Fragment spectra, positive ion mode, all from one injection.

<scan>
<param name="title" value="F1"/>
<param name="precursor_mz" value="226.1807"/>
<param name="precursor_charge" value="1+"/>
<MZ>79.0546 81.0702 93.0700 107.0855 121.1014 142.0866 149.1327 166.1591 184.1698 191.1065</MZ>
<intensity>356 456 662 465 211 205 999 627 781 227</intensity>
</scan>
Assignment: Tentative composition C13H24NO2+. This spectrum alone may not be enough to confirm it. (p = 0.78). Eluted at 159 s.
Assigned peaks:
  184.1698: C11H22NO+ loss of C2H2O
  166.1591: C11H20N+ loss of C2H4O2
  149.1327: C11H17+ loss of C2H7NO2
  142.0866: C7H12NO2+ loss of C6H12
  121.1014: C9H13+
  107.0855: C8H11+
  93.0700: C7H9+
  81.0702: C6H9+
  79.0546: C6H7+

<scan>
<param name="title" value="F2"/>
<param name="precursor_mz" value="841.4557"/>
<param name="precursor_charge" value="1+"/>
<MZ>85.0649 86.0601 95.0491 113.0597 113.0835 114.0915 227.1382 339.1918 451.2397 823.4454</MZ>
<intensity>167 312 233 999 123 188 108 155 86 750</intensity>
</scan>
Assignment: Neutral losses: H2O to 823.4454. By mass alone: 114.0915 C6H12NO+, 113.0597 C6H9O2+, 95.0491 C6H7O+, 86.0601 C4H8NO+, 85.0649 C5H9O+. Eluted at 135 s.

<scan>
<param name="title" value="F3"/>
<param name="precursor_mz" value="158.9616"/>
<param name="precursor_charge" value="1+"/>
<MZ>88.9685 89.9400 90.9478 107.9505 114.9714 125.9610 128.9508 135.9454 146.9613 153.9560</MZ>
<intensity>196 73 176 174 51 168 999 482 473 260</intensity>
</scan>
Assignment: Likely inorganic or metal-containing ion. (p = 0.80). Eluted at 166 s.

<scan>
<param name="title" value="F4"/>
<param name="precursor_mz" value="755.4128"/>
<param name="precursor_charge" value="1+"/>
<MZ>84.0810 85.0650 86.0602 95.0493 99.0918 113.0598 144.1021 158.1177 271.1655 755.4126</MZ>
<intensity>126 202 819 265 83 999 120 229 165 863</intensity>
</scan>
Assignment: Tentative formulas, best first: C41H59N2O11+ 0.22. By mass alone: 158.1177 C8H16NO2+, 144.1021 C7H14NO2+, 113.0598 C6H9O2+, 99.0918 C5H11N2+, 95.0493 C6H7O+, 86.0602 C4H8NO+, 85.0650 C5H9O+, 84.0810 C5H10N+. Eluted at 127 s.

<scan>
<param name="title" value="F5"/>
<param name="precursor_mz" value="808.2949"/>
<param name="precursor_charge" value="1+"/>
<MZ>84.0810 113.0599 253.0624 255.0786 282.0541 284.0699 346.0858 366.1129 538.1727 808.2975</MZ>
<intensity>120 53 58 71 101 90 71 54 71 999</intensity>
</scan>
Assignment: By mass alone: 113.0599 C6H9O2+, 84.0810 C5H10N+. Commonly read as 84.0810 (lysine or pipecolate immonium), though other structures fit. Eluted at 116 s.

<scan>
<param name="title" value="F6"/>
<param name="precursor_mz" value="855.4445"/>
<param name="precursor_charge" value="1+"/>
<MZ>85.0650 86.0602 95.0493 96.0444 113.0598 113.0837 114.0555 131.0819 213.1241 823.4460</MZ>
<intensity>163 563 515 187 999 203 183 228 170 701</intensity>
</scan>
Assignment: By mass alone: 131.0819 C5H11N2O2+, 114.0555 C5H8NO2+, 113.0598 C6H9O2+, 96.0444 C5H6NO+, 95.0493 C6H7O+, 86.0602 C4H8NO+, 85.0650 C5H9O+. Eluted at 147 s.

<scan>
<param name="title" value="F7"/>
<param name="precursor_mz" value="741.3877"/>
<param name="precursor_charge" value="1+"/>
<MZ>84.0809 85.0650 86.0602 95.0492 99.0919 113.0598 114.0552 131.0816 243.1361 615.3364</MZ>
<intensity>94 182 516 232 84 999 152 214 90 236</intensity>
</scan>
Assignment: By mass alone: 131.0816 C5H11N2O2+, 114.0552 C5H8NO2+, 113.0598 C6H9O2+, 99.0919 C5H11N2+, 95.0492 C6H7O+, 86.0602 C4H8NO+, 85.0650 C5H9O+, 84.0809 C5H10N+. Eluted at 129 s.

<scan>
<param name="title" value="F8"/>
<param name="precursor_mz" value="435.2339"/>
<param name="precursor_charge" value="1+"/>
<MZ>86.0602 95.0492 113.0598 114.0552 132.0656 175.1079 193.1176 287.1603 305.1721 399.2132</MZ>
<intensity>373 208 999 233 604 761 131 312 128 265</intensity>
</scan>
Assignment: Tentative formulas, best first: C19H35N2O9+ 0.87. The first would be C19H34N2O9 as [M+H]+. Assuming C19H35N2O9+: fragment formulas: 399.2132 C19H31N2O7+, 287.1603 C13H23N2O5+, 193.1176 C7H17N2O4+, 175.1079 C7H15N2O3+, 132.0656 C5H10NO3+, 114.0552 C5H8NO2+, 113.0598 C6H9O2+, 95.0492 C6H7O+, 86.0602 C4H8NO+. Neutral losses: 2 H2O to 399.2132. Eluted at 116 s.

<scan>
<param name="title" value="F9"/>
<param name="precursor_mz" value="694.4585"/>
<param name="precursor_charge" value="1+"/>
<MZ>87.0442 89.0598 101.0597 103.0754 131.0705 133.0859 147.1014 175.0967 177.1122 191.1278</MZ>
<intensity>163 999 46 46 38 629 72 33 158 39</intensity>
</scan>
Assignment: Likely formula C31H64O15 ([M+NH4]+, ion C31H68NO15+). Likely class: Organooxygen compounds. (p = 0.85). Eluted at 180 s.
Assigned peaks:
  177.1122: C8H17O4+
  147.1014: C7H15O3+
  133.0859: C6H13O3+
  103.0754: C5H11O2+
  101.0597: C5H9O2+
  89.0598: C4H9O2+
  87.0442: C4H7O2+

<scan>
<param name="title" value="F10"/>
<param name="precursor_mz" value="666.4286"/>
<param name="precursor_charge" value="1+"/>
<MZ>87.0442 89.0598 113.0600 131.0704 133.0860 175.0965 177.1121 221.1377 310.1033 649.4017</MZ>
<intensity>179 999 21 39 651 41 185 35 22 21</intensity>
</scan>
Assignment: Likely formula C29H60O15 ([M+NH4]+, ion C29H64NO15+). Likely class: Organooxygen compounds. (p = 0.83). Eluted at 162 s.
Assigned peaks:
  177.1121: C8H17O4+
  175.0965: C8H15O4+
  133.0860: C6H13O3+
  89.0598: C4H9O2+
  87.0442: C4H7O2+
Chance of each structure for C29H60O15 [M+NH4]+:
  0.16 COCCOCCOCCOCCOCCOCCOCCOCCOCCOCCOCCOCCOCCOCCO
  0.06 OCCOCCOCCOCCOCCOCCOCCCOCCOCCOCCOCCOCCOCCOCCO (in silico)
  0.78 something else

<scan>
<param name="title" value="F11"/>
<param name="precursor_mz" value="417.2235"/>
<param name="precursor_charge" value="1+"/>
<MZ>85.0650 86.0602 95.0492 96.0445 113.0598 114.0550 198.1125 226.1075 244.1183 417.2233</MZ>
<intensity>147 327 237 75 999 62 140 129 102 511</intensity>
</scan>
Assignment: Likely formula C19H32N2O8 ([M+H]+, ion C19H33N2O8+). (p = 0.71). Eluted at 125 s.
Assigned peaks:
  417.2233: C19H33N2O8+ precursor
  244.1183: C11H18NO5+
  226.1075: C11H16NO4+
  198.1125: C10H16NO3+
  114.0550: C5H8NO2+
  113.0598: C6H9O2+
  96.0445: C5H6NO+
  95.0492: C6H7O+
  86.0602: C4H8NO+
  85.0650: C5H9O+
Chance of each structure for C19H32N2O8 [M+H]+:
  0.18 CC(=CC(=O)N(O)CCCC(C(=O)OCCC(C)=CC(=O)O)[N+](C)(C)[O-])CCO (in silico)
  0.82 something else

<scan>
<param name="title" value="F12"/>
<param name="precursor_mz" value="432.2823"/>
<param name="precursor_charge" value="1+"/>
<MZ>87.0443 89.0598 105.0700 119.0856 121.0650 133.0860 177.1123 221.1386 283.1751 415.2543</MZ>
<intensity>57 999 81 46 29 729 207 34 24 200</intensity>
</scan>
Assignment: Likely Nonaethylene glycol, OCCOCCOCCOCCOCCOCCOCCOCCOCCO (C18H38O10, [M+NH4]+). Likely class: Organooxygen compounds. (p = 0.88). Eluted at 130 s.
Assigned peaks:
  415.2543: C18H39O10+ loss of NH3
  177.1123: C8H17O4+ (*CCOCCOCCOCCO)
  133.0860: C6H13O3+ (*CCOCCOCCO)
  119.0856: C9H11+
  105.0700: C8H9+
  89.0598: C4H9O2+ (*CCOCCO)
  87.0443: C4H7O2+
Chance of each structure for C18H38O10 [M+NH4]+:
  0.88 Nonaethylene glycol, OCCOCCOCCOCCOCCOCCOCCOCCOCCO
  0.12 something else

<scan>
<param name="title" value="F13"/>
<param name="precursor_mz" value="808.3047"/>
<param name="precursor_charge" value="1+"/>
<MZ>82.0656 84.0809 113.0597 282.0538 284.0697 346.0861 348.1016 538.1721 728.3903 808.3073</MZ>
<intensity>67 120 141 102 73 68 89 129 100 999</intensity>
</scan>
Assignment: By mass alone: 113.0597 C6H9O2+, 84.0809 C5H10N+, 82.0656 C5H8N+. Commonly read as 84.0809 (lysine or pipecolate immonium), though other structures fit. Eluted at 126 s.

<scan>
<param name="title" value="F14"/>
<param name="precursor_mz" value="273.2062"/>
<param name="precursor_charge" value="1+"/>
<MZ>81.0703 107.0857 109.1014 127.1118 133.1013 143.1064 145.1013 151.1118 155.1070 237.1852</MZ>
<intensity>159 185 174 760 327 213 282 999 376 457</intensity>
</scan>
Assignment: Likely formula C15H28O4 ([M+H]+, ion C15H29O4+). (p = 0.82). Eluted at 172 s.
Assigned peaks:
  237.1852: C15H25O2+ loss of 2 H2O
  155.1070: C9H15O2+
  145.1013: C11H13+
  143.1064: C8H15O2+
  133.1013: C10H13+
  127.1118: C8H15O+
  109.1014: C8H13+
  107.0857: C8H11+
  81.0703: C6H9+

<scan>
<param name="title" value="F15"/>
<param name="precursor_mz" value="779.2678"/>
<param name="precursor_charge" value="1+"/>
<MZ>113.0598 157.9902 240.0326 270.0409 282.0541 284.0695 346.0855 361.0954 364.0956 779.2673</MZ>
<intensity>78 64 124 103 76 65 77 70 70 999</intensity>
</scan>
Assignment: By mass alone: 113.0598 C6H9O2+. Eluted at 150 s.

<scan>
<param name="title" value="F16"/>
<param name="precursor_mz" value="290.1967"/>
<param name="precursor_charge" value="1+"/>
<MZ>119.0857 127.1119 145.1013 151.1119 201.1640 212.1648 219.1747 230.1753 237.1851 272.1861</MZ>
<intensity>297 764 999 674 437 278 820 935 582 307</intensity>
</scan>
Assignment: Tentative composition C14H28NO5+. (p = 0.79). Eluted at 142 s.
Assigned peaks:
  272.1861: C14H26NO4+ loss of H2O
  230.1753: C12H24NO3+ loss of C2H4O2
  212.1648: C12H22NO2+ loss of C2H6O3
  151.1119: C10H15O+
  145.1013: C11H13+
  127.1119: C8H15O+
  119.0857: C9H11+

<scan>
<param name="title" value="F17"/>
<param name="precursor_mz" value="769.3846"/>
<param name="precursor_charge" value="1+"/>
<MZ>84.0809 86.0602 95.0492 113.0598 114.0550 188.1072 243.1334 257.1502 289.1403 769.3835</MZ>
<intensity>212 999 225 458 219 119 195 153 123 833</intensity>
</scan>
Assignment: By mass alone: 114.0550 C5H8NO2+, 113.0598 C6H9O2+, 95.0492 C6H7O+, 86.0602 C4H8NO+, 84.0809 C5H10N+. Commonly read as 84.0809 (lysine or pipecolate immonium), though other structures fit. Eluted at 128 s.

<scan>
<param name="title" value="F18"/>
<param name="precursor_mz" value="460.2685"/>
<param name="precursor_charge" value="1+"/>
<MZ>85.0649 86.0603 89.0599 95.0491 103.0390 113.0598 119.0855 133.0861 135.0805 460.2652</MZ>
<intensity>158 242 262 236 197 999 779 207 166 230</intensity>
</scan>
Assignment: Tentative formulas, best first: C26H38NO6+ 0.18. By mass alone: 135.0805 C9H11O+, 133.0861 C6H13O3+, 119.0855 C9H11+, 113.0598 C6H9O2+, 103.0390 C4H7O3+, 95.0491 C6H7O+, 89.0599 C4H9O2+, 86.0603 C4H8NO+, 85.0649 C5H9O+. Commonly read as 133.0861 (polyethylene glycol unit), 89.0599 (polyethylene glycol unit), though other structures fit. Eluted at 145 s.

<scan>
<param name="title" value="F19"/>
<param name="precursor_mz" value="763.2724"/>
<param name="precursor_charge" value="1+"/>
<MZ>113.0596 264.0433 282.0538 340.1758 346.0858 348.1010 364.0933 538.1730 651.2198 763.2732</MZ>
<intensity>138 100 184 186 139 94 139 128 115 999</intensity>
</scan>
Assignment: By mass alone: 113.0596 C6H9O2+. Eluted at 153 s.

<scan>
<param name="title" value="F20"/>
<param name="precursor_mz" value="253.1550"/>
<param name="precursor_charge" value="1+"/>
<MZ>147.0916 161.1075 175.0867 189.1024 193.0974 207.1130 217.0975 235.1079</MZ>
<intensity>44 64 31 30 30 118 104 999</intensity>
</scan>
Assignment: Tentative composition C13H21N2O3+. This spectrum alone may not be enough to confirm it. Some main peaks are unassigned, so the spectrum may be mixed. Eluted at 141 s.

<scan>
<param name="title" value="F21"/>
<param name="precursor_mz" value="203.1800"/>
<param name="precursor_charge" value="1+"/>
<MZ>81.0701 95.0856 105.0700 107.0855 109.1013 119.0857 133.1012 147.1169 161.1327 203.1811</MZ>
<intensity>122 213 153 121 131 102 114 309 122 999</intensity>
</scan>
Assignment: Neutral losses: C3H6 to 161.1327, C4H8 to 147.1169. By mass alone: 161.1327 C12H17+, 147.1169 C11H15+, 133.1012 C10H13+, 119.0857 C9H11+, 109.1013 C8H13+, 107.0855 C8H11+, 105.0700 C8H9+, 95.0856 C7H11+, 81.0701 C6H9+. Eluted at 153 s.

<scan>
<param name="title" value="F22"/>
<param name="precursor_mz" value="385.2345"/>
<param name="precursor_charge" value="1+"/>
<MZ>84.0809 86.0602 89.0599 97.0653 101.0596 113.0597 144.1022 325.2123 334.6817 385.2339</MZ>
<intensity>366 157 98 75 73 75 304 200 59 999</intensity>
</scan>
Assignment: Tentative formulas, best first: C19H33N2O6+ 0.37. Neutral losses: C2H4O2 to 325.2123. By mass alone: 144.1022 C7H14NO2+, 113.0597 C6H9O2+, 101.0596 C5H9O2+, 97.0653 C6H9O+, 89.0599 C4H9O2+, 86.0602 C4H8NO+, 84.0809 C5H10N+. Commonly read as 89.0599 (polyethylene glycol unit), 84.0809 (lysine or pipecolate immonium), though other structures fit. Eluted at 146 s.

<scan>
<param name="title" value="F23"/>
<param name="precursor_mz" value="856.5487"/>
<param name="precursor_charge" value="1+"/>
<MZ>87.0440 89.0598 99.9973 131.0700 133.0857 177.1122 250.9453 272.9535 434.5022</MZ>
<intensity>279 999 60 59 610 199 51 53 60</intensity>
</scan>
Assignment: Tentative composition C38H82NO19+. Likely class: Organooxygen compounds. (p = 0.66). Eluted at 182 s.
Assigned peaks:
  177.1122: C8H17O4+
  133.0857: C6H13O3+
  131.0700: C6H11O3+
  89.0598: C4H9O2+
  87.0440: C4H7O2+
Chance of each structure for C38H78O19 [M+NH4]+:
  0.08 CCC(CO)(COCCOCCOCCOCCOCCOCCOCCOCCO)COCCOCCOCCOCCOCCOCCOCCOCCO (in silico)
  0.04 OCCOCCOCCOCCOCCOCCOCCOCCOCCCCOCCOCCOCCOCCOCCOCCOCCOCCOCCO
  0.88 something else

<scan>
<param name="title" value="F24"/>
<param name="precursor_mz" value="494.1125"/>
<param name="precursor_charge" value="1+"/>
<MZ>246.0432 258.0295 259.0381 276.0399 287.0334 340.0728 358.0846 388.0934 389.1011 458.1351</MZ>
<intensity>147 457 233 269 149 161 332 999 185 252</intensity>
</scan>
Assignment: Neutral losses: HCl to 458.1351. Eluted at 119 s.

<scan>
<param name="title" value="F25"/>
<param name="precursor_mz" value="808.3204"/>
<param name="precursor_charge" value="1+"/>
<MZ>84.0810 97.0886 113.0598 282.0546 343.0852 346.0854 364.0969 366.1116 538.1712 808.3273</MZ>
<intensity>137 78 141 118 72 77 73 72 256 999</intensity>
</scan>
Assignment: By mass alone: 113.0598 C6H9O2+, 84.0810 C5H10N+. Commonly read as 84.0810 (lysine or pipecolate immonium), though other structures fit. Eluted at 118 s.

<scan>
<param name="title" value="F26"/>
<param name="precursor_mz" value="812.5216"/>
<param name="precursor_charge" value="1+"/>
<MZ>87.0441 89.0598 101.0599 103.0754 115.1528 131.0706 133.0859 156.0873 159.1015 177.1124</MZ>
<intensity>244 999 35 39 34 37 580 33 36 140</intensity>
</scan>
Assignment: Likely formula C36H74O18 ([M+NH4]+, ion C36H78NO18+). Likely class: Organooxygen compounds. (p = 0.89). Eluted at 180 s.
Assigned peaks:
  177.1124: C8H17O4+
  133.0859: C6H13O3+
  89.0598: C4H9O2+
  87.0441: C4H7O2+
Chance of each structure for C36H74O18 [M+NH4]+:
  0.30 CCC(COCCOCCOCCOCCOCCO)(COCCOCCOCCOCCOCCO)COCCOCCOCCOCCOCCO
  0.05 CCC(COCCOCCOCCOCCO)(COCCOCCOCCOCCO)COCCOCCOCCOCCOCCOCCOCCO (in silico)
  0.04 CCC(CO)(COCCOCCOCCOCCOCCOCCOCCO)COCCOCCOCCOCCOCCOCCOCCOCCO (in silico)
  0.61 something else

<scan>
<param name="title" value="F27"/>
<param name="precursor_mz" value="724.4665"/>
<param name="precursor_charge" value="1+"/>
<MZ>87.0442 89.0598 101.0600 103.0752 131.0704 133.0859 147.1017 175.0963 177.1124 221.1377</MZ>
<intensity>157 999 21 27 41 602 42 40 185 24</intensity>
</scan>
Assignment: Tentative composition C32H70NO16+. (p = 0.59). Eluted at 175 s.
Assigned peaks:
  177.1124: C8H17O4+
  147.1017: C7H15O3+
  133.0859: C6H13O3+
  131.0704: C6H11O3+
  89.0598: C4H9O2+
  87.0442: C4H7O2+
Chance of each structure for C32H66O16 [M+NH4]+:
  0.11 OCCOCCOCCOCCOCCOCCOCCOCCCCOCCOCCOCCOCCOCCOCCOCCO (in silico)
  0.04 CCOCCOCCOCCOCCOCCOCCOCCOCCOCCOCCOCCOCCOCCOCCOCCO
  0.85 something else

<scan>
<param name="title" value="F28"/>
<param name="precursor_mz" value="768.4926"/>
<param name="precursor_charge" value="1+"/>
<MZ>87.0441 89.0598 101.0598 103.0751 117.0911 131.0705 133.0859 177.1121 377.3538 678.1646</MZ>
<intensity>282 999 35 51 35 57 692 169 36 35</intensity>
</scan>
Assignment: Likely formula C34H70O17 ([M+NH4]+, ion C34H74NO17+). Likely class: Organooxygen compounds. (p = 0.82). Eluted at 178 s.
Assigned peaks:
  177.1121: C8H17O4+
  133.0859: C6H13O3+
  131.0705: C6H11O3+
  103.0751: C5H11O2+
  89.0598: C4H9O2+
  87.0441: C4H7O2+
Chance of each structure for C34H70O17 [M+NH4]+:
  0.14 CCOCCOCCOCCOCCOCCOCCOCCOCCOCCOCCOCCOCCOCCOCCOCCOCCO (in silico)
  0.86 something else

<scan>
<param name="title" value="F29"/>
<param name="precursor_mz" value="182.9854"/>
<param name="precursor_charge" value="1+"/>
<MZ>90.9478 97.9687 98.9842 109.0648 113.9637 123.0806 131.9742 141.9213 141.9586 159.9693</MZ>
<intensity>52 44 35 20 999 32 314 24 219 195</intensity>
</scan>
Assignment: Likely inorganic or metal-containing ion. (p = 0.80). Eluted at 165 s.

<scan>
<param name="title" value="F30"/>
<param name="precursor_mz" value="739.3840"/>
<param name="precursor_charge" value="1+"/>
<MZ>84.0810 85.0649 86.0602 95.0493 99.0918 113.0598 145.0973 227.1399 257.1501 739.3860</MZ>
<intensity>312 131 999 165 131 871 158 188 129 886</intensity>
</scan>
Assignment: By mass alone: 145.0973 C6H13N2O2+, 113.0598 C6H9O2+, 99.0918 C5H11N2+, 95.0493 C6H7O+, 86.0602 C4H8NO+, 85.0649 C5H9O+, 84.0810 C5H10N+. Commonly read as 84.0810 (lysine or pipecolate immonium), though other structures fit. Eluted at 131 s.

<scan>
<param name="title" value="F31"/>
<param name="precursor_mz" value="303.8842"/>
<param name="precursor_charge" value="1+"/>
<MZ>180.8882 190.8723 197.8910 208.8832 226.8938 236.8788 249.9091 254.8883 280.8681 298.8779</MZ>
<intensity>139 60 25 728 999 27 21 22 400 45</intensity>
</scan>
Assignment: Likely inorganic or metal-containing ion. (p = 0.80). Eluted at 150 s.

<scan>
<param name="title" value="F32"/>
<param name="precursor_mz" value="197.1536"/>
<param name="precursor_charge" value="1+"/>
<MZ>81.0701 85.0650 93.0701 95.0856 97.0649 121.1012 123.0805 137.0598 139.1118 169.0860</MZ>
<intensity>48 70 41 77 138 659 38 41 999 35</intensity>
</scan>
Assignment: Likely formula C12H20O2 ([M+H]+, ion C12H21O2+). (p = 0.89). Eluted at 154 s.
Assigned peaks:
  139.1118: C9H15O+ loss of C3H6O
  121.1012: C9H13+ loss of C3H8O2
  97.0649: C6H9O+
  95.0856: C7H11+
  93.0701: C7H9+
  85.0650: C5H9O+
  81.0701: C6H9+
Chance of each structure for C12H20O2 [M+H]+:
  0.30 C=CCOC(=O)CCC1CCCCC1
  0.11 3-(2-oxopropyl)-4-propan-2-ylcyclohexan-1-one, CC(=O)CC1CC(=O)CCC1C(C)C
  0.08 CC(=O)C=CC(CCC(C)=O)C(C)C
  0.51 something else

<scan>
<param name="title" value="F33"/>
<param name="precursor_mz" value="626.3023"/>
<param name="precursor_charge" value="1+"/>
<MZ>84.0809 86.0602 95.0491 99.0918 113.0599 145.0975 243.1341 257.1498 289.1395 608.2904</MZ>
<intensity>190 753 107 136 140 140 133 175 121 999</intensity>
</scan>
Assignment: Tentative formulas, best first: C40H40N3O4+ 0.61; C32H44N5O6S+ 0.13; C23H44N7O13+ 0.08. The first would be C40H39N3O4 as [M+H]+. Assuming C40H40N3O4+: assigned ions: 608.2904 C40H38N3O3+, 257.1498 C12H21N2O4+, 243.1341 C11H19N2O4+, 145.0975 C6H13N2O2+, 113.0599 C6H9O2+, 99.0918 C5H11N2+, 95.0491 C6H7O+, 86.0602 C4H8NO+, 84.0809 C5H10N+. Neutral losses: H2O to 608.2904. Eluted at 119 s.

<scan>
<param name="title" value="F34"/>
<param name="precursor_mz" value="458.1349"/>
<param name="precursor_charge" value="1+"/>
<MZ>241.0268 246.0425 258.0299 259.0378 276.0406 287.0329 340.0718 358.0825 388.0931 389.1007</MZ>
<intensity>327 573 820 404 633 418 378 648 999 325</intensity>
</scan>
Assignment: Tentative formulas, best first: C25H20N3O6+ 0.36. Eluted at 118 s.

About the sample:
Sample origin: Eutypa lata
MS platform: Q Exactive
Study design: Untargeted metabolomics of Eutypa lata fungal culture extracts, examining siderophore production with and without added iron. Design compares cultures grown with iron addition to those without.
Preparation in this study: Fungal culture extracts analysed by LC-MS on a Q Exactive.
Extract: culture extract
Treatment: iron added
Project: Fungal siderophores with iron-addition
Tags: wine, fungus, siderophore, iron
Repository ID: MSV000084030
